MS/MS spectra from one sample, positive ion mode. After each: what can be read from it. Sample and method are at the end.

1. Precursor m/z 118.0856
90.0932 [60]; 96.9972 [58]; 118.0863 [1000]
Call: Ion formula C5H12NO2+; adduct and structure open. A better scan would help confirm this. Retention time: 569 s.

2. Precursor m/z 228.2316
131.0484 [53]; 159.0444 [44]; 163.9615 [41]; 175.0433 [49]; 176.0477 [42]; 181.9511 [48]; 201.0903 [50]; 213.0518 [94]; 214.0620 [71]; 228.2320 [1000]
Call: Ion formula C14H30NO+; adduct and structure open. A better scan would help confirm this. Retention time: 565 s.

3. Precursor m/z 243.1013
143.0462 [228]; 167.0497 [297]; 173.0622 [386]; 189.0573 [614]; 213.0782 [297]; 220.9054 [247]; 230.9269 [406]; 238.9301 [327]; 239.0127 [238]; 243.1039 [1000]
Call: Ion formula C15H15O3+; adduct and structure open. A better scan would help confirm this. Retention time: 584 s.

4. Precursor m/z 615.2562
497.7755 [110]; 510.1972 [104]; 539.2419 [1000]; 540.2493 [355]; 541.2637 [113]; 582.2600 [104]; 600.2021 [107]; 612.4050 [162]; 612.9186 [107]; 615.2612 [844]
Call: Ion formula probably C34H40NaO9+. A better scan would help confirm this. Retention time: 594 s.

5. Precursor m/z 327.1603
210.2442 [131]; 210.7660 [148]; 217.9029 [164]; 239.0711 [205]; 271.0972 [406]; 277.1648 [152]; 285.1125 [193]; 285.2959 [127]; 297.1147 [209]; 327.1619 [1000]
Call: Neutral losses: C3H6 to 285.1125, C4H8 to 271.0972. Ion formula C20H23O4+; adduct and structure open. A better scan would help confirm this. Retention time: 580 s.

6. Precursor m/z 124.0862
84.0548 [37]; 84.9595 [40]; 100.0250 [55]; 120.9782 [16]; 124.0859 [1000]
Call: Ion formula probably C6H10N3+. A better scan would help confirm this. Retention time: 586 s.

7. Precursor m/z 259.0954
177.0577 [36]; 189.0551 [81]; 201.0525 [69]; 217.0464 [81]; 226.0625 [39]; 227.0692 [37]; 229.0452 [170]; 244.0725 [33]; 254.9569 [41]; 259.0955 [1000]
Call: Neutral losses: CH4O to 227.0692. Assigned ions: 227.0692 C14H11O3+, 189.0551 C11H9O3+. Ion formula probably C15H15O4+. Retention time: 587 s.

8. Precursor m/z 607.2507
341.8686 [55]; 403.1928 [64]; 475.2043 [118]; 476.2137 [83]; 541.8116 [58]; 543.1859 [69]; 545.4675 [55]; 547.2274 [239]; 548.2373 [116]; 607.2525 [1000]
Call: Neutral losses: C2H4O2 to 547.2274, C5H8O4 to 475.2043. Ion formula probably C32H40NaO10+. Retention time: 567 s.

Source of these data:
Sample origin: Citrus sinensis
MS platform: maXis 4G
Preparation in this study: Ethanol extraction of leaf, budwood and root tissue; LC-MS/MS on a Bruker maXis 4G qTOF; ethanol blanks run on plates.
Sample metadata: strain: Valencia scion; setting: orchard grove; genotype: rootstock Swingle; material: Budwood; disease rating: 3.5; extract: ethanol
Title: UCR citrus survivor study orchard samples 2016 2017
